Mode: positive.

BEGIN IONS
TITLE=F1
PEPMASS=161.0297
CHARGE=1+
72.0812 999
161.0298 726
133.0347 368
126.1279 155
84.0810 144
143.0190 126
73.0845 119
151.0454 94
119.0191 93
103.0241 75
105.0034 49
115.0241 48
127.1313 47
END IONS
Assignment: Mass differences fit H2O to 143.0190, CO to 133.0347. RT 0.9 min.

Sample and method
Organism listed for the study: Solanum lycopersicum
MS platform: Q Exactive
Extract: methanol-water (1:1)
Method: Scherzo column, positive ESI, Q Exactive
Title: Tomato Endophyte Positive Mode
Repository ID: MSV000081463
